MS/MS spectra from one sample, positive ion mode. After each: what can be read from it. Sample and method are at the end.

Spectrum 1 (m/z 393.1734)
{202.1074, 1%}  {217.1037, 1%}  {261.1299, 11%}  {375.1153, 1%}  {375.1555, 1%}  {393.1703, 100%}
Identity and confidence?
Best ion formula, uncertain: C15H30NaO10+. tR 150 s.
Peak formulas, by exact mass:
- 217.1037 C8H18NaO5+ (loss of C7H12O5)
- 261.1299 C10H22NaO6+ (loss of C5H8O4)
- 393.1703 C15H30NaO10+ precursor

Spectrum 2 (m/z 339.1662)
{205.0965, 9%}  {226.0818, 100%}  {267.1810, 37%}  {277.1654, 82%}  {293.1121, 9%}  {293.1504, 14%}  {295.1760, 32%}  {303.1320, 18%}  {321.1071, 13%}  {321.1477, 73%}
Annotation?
Neutral losses: CO2 to 295.1760. tR 150 s.

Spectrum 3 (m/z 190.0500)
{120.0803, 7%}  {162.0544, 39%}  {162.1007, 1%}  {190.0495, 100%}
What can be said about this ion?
Tentatively Kynurenic acid, O=C(O)c1cc(=O)c2ccccc2[nH]1 (C10H7NO3, [M+H]+). tR 151 s.
Peak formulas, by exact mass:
- 162.0544 C9H8NO2+ (loss of CO)
- 190.0495 C10H8NO3+ precursor
Candidates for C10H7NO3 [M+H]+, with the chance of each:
- Kynurenic acid, O=C(O)c1cc(=O)c2ccccc2[nH]1 (61%)
- 8-hydroxy-2-quinolinecarboxylic acid, O=C(O)c1ccc2cccc(O)c2n1 (5%)
- none of these (34%)

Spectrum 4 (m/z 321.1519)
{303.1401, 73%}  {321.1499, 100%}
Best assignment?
Best ion formula, uncertain: C18H25O3S+. tR 152 s.
Peak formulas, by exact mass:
- 303.1401 C18H23O2S+ (loss of H2O)
- 321.1499 C18H25O3S+ precursor

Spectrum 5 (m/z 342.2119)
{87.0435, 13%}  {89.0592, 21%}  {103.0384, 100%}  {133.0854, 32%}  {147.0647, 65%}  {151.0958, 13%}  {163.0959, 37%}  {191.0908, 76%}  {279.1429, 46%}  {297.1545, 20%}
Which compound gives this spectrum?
Ion C14H32NO8+, likely [M+NH4]+ of C14H28O8; structure open. tR 153 s.
Peak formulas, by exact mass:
- 87.0435 C4H7O2+
- 89.0592 C4H9O2+
- 103.0384 C4H7O3+
- 133.0854 C6H13O3+
- 147.0647 C6H11O4+ (loss of C8H21NO4)
- 151.0958 C6H15O4+ (loss of C8H17NO4)
- 163.0959 C7H15O4+ (loss of C7H17NO4)
- 279.1429 C12H23O7+ (loss of C2H9NO)
Candidates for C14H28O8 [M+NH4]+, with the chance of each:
- CCOC(=O)COCCOCCOCCOCCOCCO (7%)
- CCOC(COCCOCCOCCOCC(=O)O)OCC (in silico) (5%)
- none of these (88%)

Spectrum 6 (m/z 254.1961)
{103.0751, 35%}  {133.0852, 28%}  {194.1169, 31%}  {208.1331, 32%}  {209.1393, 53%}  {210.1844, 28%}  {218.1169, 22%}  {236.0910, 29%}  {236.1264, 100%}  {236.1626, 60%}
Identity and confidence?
Best ion formula, uncertain: C11H28NO5+. A better scan would help confirm this. tR 154 s.

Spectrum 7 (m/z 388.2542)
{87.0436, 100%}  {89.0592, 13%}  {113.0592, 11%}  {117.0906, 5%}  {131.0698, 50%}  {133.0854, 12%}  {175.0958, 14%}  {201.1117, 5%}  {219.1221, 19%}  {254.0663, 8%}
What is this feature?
Tentatively Octaethylene glycol, OCCOCCOCCOCCOCCOCCOCCOCCO or a related isomer (C16H34O9, [M+NH4]+). Class: Organooxygen compounds. tR 162 s.
Peak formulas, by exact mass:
- 87.0436 C4H7O2+
- 89.0592 C4H9O2+
- 113.0592 C6H9O2+
- 117.0906 C6H13O2+
- 131.0698 C6H11O3+
- 133.0854 C6H13O3+
- 175.0958 C8H15O4+
- 201.1117 C10H17O4+ (loss of C6H21NO5)
Candidates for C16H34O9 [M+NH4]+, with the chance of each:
- Octaethylene glycol, OCCOCCOCCOCCOCCOCCOCCOCCO (45%)
- none of these (55%)

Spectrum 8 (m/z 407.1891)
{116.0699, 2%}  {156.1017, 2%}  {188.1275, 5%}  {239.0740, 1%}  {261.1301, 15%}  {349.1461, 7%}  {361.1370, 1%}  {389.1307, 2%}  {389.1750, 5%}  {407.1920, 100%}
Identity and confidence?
Neutral losses: C6H10O4 to 261.1301. By mass alone: 156.1017 C8H14NO2+, 116.0699 C5H10NO2+. tR 166 s.

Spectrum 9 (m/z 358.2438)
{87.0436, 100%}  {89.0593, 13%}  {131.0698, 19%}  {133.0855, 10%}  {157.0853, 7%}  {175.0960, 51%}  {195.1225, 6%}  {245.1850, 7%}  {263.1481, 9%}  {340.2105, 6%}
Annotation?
Ion C15H36NO8+, likely [M+NH4]+ of C15H32O8; structure open. Class: Organooxygen compounds. A better scan would help confirm this. tR 168 s.
Peak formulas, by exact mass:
- 87.0436 C4H7O2+
- 89.0593 C4H9O2+
- 131.0698 C6H11O3+
- 133.0855 C6H13O3+
- 157.0853 C8H13O3+
- 175.0960 C8H15O4+ (loss of C7H21NO4)
- 195.1225 C8H19O5+ (loss of C7H17NO3)
- 263.1481 C12H23O6+ (loss of C3H13NO2)
Candidates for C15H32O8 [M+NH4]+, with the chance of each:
- COCCOCCOCCOCCOCCOCCOCCO (27%)
- OCCCOCCOCCOCCOCCOCCOCCO (5%)
- CC(O)COCCOCCOCCOCCOCCOCCO (3%)
- none of these (65%)

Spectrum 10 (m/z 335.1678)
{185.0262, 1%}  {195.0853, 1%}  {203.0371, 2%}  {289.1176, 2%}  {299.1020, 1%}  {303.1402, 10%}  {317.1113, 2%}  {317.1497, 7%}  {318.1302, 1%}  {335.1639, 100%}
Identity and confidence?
Neutral losses: CH4O to 303.1402. tR 171 s.

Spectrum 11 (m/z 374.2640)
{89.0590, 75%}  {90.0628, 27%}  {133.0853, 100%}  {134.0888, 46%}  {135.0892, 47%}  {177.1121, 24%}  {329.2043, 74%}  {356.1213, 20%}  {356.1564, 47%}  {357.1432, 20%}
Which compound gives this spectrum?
Neutral losses: C2H7N to 329.2043. By mass alone: 133.0853 C6H13O3+, 89.0590 C4H9O2+. Commonly read as 133.0853 (polyethylene glycol unit), 89.0590 (polyethylene glycol unit), though other structures fit. tR 178 s.

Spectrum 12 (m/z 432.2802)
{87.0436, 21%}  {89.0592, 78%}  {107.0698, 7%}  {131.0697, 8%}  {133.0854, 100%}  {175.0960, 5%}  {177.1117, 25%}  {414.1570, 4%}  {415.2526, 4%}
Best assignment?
Likely Nonaethylene glycol, OCCOCCOCCOCCOCCOCCOCCOCCOCCO (C18H38O10, [M+NH4]+). Class: Organooxygen compounds. tR 189 s.
Peak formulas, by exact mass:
- 87.0436 C4H7O2+
- 89.0592 C4H9O2+ from *CCOCCO
- 107.0698 C4H11O3+ from *OCCOCCO
- 131.0697 C6H11O3+
- 133.0854 C6H13O3+ from *CCOCCOCCO
- 175.0960 C8H15O4+
- 177.1117 C8H17O4+ from *CCOCCOCCOCCO
- 415.2526 C18H39O10+ (loss of NH3)
Candidates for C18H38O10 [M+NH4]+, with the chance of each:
- Nonaethylene glycol, OCCOCCOCCOCCOCCOCCOCCOCCOCCO (87%)
- none of these (13%)

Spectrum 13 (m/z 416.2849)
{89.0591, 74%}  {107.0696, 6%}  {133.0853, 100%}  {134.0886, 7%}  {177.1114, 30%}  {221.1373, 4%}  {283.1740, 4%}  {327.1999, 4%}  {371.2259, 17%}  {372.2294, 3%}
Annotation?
Ion C18H42NO9+, likely [M+NH4]+ of C18H38O9; structure open. Class: Organooxygen compounds. tR 193 s.
Peak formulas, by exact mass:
- 89.0591 C4H9O2+
- 107.0696 C4H11O3+
- 133.0853 C6H13O3+
- 177.1114 C8H17O4+
- 283.1740 C12H27O7+ (loss of C6H15NO2)
- 327.1999 C14H31O8+ (loss of C4H11NO)
- 371.2259 C16H35O9+ (loss of C2H7N)
Candidates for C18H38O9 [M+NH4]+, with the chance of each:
- 3,6,9,12,15,18,21,24-octaoxahexacosan-1-ol, CCOCCOCCOCCOCCOCCOCCOCCOCCO (41%)
- none of these (59%)

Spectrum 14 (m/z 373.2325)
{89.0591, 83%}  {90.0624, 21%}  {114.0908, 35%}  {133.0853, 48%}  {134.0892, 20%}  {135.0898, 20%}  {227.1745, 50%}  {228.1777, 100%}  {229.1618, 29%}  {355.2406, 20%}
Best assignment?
Best ion formula, uncertain: C18H33N2O6+. A better scan would help confirm this. tR 194 s.

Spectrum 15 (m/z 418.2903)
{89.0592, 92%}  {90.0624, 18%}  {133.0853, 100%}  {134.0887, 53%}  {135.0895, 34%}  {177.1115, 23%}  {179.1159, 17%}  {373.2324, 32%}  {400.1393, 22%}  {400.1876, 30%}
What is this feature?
By mass alone: 133.0853 C6H13O3+, 89.0592 C4H9O2+. Commonly read as 133.0853 (polyethylene glycol unit), 89.0592 (polyethylene glycol unit), though other structures fit. tR 195 s.

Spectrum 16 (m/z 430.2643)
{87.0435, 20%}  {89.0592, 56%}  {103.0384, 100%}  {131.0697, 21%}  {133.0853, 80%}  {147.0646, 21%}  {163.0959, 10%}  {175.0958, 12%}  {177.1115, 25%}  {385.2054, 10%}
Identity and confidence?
Tentatively CCOC(=O)COCCOCCOCCOCCOCCOCCOCCO (C18H36O10, [M+NH4]+). Class: Carboxylic acids and derivatives. tR 196 s.
Peak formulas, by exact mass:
- 87.0435 C4H7O2+
- 89.0592 C4H9O2+
- 103.0384 C4H7O3+
- 131.0697 C6H11O3+
- 133.0853 C6H13O3+
- 147.0646 C6H11O4+
- 163.0959 C7H15O4+
- 175.0958 C8H15O4+
- 177.1115 C8H17O4+
- 385.2054 C16H33O10+ (loss of C2H7N)
Candidates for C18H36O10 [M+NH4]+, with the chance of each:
- CCOC(=O)COCCOCCOCCOCCOCCOCCOCCO (68%)
- COC(=O)CCOCCOCCOCCOCCOCCOCCOCCO (5%)
- none of these (27%)

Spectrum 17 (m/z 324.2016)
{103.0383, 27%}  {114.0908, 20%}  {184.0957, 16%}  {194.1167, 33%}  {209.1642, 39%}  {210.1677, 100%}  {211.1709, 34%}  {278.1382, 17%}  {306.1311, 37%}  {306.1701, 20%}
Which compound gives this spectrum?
Best ion formula, uncertain: C14H30NO7+. Another ion of the same compound would help confirm this. tR 198 s.

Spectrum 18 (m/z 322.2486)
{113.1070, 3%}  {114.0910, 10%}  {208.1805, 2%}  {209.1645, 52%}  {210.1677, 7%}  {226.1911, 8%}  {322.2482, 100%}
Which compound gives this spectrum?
Best ion formula, uncertain: C18H32N3O2+. tR 201 s.
Peak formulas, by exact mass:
- 113.1070 C6H13N2+
- 114.0910 C6H12NO+
- 209.1645 C12H21N2O+ (loss of C6H11NO)
- 226.1911 C12H24N3O+ (loss of C6H8O)
- 322.2482 C18H32N3O2+ precursor

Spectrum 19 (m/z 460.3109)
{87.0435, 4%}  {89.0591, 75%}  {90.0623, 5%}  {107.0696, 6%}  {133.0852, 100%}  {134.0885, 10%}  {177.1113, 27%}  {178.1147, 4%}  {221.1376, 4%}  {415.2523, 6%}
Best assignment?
Tentatively PEG-10EO, CCOCCOCCOCCOCCOCCOCCOCCOCCOCCO (C20H42O10, [M+NH4]+). Class: Organooxygen compounds. tR 207 s.
Peak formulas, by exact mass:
- 87.0435 C4H7O2+
- 89.0591 C4H9O2+
- 107.0696 C4H11O3+
- 133.0852 C6H13O3+
- 177.1113 C8H17O4+
- 415.2523 C18H39O10+ (loss of C2H7N)
Candidates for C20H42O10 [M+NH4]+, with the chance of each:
- PEG-10EO, CCOCCOCCOCCOCCOCCOCCOCCOCCOCCO (55%)
- none of these (45%)

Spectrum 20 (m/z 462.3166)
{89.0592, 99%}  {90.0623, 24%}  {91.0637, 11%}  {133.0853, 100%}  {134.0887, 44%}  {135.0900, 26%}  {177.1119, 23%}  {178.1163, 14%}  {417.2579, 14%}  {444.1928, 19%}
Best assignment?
Best ion formula, uncertain: C20H46NO10+. What was isolated is the M+2 isotope of that ion. tR 209 s.

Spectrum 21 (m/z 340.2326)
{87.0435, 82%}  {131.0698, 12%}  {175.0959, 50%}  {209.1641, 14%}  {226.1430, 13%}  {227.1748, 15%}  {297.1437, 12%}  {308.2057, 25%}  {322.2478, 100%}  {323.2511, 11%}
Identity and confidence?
Best ion formula, uncertain: C15H34NO7+. A better scan would help confirm this. tR 216 s.
Peak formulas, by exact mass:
- 87.0435 C4H7O2+
- 131.0698 C6H11O3+
- 175.0959 C8H15O4+ (loss of C7H19NO3)
- 226.1430 C12H20NO3+ (loss of C3H14O4)
- 308.2057 C14H30NO6+ (loss of CH4O)

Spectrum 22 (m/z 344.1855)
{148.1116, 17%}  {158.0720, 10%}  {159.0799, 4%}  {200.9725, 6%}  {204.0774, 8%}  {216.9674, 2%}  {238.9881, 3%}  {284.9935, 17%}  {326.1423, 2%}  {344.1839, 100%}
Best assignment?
By mass alone: 148.1116 C10H14N+. tR 219 s.

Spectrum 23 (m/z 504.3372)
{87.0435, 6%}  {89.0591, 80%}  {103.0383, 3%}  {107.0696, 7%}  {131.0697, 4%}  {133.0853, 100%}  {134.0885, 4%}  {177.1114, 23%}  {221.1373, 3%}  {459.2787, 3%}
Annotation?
Tentatively CCOCCOCCOCCOCCOCCOCCOCCOCCOCCOCCO (C22H46O11, [M+NH4]+). Class: Organooxygen compounds. tR 221 s.
Peak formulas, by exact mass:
- 87.0435 C4H7O2+
- 89.0591 C4H9O2+
- 107.0696 C4H11O3+
- 131.0697 C6H11O3+
- 133.0853 C6H13O3+
- 177.1114 C8H17O4+
Candidates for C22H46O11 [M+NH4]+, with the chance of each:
- CCOCCOCCOCCOCCOCCOCCOCCOCCOCCOCCO (64%)
- OCCOCCOCCOCCOCCCCOCCOCCOCCOCCOCCO (3%)
- none of these (33%)

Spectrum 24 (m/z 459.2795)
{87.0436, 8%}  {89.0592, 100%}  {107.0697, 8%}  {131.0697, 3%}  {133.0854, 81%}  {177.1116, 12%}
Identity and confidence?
Likely decaethylene glycol, OCCOCCOCCOCCOCCOCCOCCOCCOCCOCCO (C20H42O11, [M+H]+). Class: Organooxygen compounds. tR 221 s.
Peak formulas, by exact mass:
- 87.0436 C4H7O2+
- 89.0592 C4H9O2+ from *CCOCCO
- 107.0697 C4H11O3+ from *OCCOCCO
- 133.0854 C6H13O3+ from *CCOCCOCCO
- 177.1116 C8H17O4+ from *CCOCCOCCOCCO
Candidates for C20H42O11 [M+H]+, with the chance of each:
- decaethylene glycol, OCCOCCOCCOCCOCCOCCOCCOCCOCCOCCO (72%)
- none of these (28%)

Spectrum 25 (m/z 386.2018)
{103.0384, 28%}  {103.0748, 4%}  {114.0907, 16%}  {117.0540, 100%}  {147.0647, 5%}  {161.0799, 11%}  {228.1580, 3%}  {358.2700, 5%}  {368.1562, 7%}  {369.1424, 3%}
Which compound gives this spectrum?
Tentatively COC(=O)COCCOCCOCCOCCOCCOCC(=O)O or a related isomer (C15H28O10, [M+NH4]+). Class: Carboxylic acids and derivatives. tR 226 s.
Peak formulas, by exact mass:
- 103.0384 C4H7O3+
- 103.0748 C5H11O2+
- 117.0540 C5H9O3+
- 147.0647 C6H11O4+
- 161.0799 C7H13O4+
Candidates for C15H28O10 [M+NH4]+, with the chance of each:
- COC(=O)COCCOCCOCCOCCOCCOCC(=O)O (40%)
- none of these (60%)

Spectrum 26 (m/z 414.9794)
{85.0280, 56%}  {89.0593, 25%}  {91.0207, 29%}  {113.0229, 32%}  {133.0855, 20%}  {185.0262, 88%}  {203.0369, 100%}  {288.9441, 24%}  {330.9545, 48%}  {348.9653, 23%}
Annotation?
By mass alone: 133.0855 C6H13O3+, 113.0229 C5H5O3+, 89.0593 C4H9O2+, 85.0280 C4H5O2+. Commonly read as 133.0855 (polyethylene glycol unit), 89.0593 (polyethylene glycol unit), though other structures fit. tR 229 s.

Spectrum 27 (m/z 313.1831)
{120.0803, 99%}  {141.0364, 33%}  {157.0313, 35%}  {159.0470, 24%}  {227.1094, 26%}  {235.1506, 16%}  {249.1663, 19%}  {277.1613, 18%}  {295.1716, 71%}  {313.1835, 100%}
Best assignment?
Neutral losses: H2O to 295.1716, 2 H2O to 277.1613, CH2O2 + H2O to 249.1663. tR 231 s.

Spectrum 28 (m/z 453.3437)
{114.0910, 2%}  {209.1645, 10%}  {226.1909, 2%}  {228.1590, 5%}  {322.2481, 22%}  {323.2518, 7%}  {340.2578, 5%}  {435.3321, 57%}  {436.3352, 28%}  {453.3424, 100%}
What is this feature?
Tentatively O=C1CCCCCNC(=O)CCCCCNC(=O)CCCCCNC(=O)CCCCCN1 (C24H44N4O4, [M+H]+). Class: Lactams. tR 235 s.
Peak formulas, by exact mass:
- 114.0910 C6H12NO+
- 209.1645 C12H21N2O+
- 226.1909 C12H24N3O+
- 228.1590 C12H22NO3+
- 322.2481 C18H32N3O2+ (loss of C6H13NO2)
- 340.2578 C18H34N3O3+ (loss of C6H11NO)
- 435.3321 C24H43N4O3+ (loss of H2O)
- 453.3424 C24H45N4O4+ precursor
Candidates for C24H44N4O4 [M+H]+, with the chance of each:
- O=C1CCCCCNC(=O)CCCCCNC(=O)CCCCCNC(=O)CCCCCN1 (65%)
- none of these (35%)

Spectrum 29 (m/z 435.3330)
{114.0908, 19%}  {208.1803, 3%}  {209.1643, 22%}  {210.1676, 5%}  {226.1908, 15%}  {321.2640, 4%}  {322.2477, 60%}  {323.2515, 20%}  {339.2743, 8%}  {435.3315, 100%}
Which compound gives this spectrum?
Best ion formula, uncertain: C24H43N4O3+. tR 237 s.
Peak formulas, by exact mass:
- 114.0908 C6H12NO+
- 208.1803 C12H22N3+
- 209.1643 C12H21N2O+
- 226.1908 C12H24N3O+
- 321.2640 C18H33N4O+ (loss of C6H10O2)
- 322.2477 C18H32N3O2+ (loss of C6H11NO)
- 339.2743 C18H35N4O2+ (loss of C6H8O)
- 435.3315 C24H43N4O3+ precursor

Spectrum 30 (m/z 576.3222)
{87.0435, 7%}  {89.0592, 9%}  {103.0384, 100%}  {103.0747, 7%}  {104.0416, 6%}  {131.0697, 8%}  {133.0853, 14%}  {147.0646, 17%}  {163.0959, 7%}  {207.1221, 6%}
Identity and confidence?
Tentatively COC(=O)CCOCCOCCOCCOCCOCCOCCOCCOCCOCCOCC(=O)O or a related isomer (C24H46O14, [M+NH4]+). Class: Carboxylic acids and derivatives. tR 238 s.
Peak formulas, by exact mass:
- 87.0435 C4H7O2+
- 89.0592 C4H9O2+
- 103.0384 C4H7O3+
- 103.0747 C5H11O2+
- 131.0697 C6H11O3+
- 133.0853 C6H13O3+
- 147.0646 C6H11O4+
- 163.0959 C7H15O4+
- 207.1221 C9H19O5+
Candidates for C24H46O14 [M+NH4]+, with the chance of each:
- COC(=O)CCOCCOCCOCCOCCOCCOCCOCCOCCOCCOCC(=O)O (27%)
- O=CCOCCOCCOCCOCCOCCOCCOCCOCCOCCOCCOCC(=O)O (14%)
- CC(=O)OCCOCCOCCOCCOCCOCCOCCOCCOCCOCCOCC(=O)O (14%)
- COC(=O)COCCOCCOCCOCCOCCOCCOCCOCCOCCOCC(=O)OC (4%)
- none of these (41%)

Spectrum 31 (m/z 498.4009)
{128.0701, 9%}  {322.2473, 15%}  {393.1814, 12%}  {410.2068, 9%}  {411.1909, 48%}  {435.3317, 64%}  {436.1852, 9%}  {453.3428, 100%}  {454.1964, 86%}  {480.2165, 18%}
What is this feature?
By mass alone: 128.0701 C6H10NO2+. tR 238 s.

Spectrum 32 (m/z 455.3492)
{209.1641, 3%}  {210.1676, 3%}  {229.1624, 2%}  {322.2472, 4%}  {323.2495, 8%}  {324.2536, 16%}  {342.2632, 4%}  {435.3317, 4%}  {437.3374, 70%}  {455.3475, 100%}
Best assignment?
Neutral losses: H2O to 437.3374. tR 238 s.

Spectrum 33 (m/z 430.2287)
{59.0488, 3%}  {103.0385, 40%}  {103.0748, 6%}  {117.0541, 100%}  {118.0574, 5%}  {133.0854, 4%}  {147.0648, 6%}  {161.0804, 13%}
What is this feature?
Likely COC(=O)COCCOCCOCCOCCOCCOCCOCC(=O)O (C17H32O11, [M+NH4]+). Class: Carboxylic acids and derivatives. tR 240 s.
Peak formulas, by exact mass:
- 103.0385 C4H7O3+
- 103.0748 C5H11O2+
- 117.0541 C5H9O3+ from *CCOCC(=O)OC
- 147.0648 C6H11O4+
- 161.0804 C7H13O4+ from *CCOCCOCC(=O)OC
Candidates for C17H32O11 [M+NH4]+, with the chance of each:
- COC(=O)COCCOCCOCCOCCOCCOCCOCC(=O)O (74%)
- none of these (26%)

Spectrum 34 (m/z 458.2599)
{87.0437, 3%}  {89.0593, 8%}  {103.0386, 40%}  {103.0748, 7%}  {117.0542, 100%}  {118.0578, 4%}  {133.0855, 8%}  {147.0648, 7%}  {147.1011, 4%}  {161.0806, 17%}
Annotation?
Tentatively COC(=O)CCOCCOCCOCCOCCOCCOCCOCC(=O)OC or a related isomer (C19H36O11, [M+NH4]+). Class: Carboxylic acids and derivatives. tR 240 s.
Peak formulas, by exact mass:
- 89.0593 C4H9O2+
- 103.0386 C4H7O3+
- 103.0748 C5H11O2+
- 117.0542 C5H9O3+
- 133.0855 C6H13O3+
- 147.0648 C6H11O4+
- 161.0806 C7H13O4+
Candidates, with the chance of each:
- COC(=O)CCOCCOCCOCCOCCOCCOCCOCC(=O)OC as [M+NH4]+ (34%)
- NOCCOCCOCCOCCOCCOCCOCCOCCOCCC(=O)O as [M+H]+ (16%)
- COC(=O)CCOCCOCCOCCOCCOCCOCCOCCC(=O)O as [M+NH4]+ (3%)
- none of these (47%)

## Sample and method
Source given for the study: environmental samples
Acquired on: LTQ Orbitrap Elite
Study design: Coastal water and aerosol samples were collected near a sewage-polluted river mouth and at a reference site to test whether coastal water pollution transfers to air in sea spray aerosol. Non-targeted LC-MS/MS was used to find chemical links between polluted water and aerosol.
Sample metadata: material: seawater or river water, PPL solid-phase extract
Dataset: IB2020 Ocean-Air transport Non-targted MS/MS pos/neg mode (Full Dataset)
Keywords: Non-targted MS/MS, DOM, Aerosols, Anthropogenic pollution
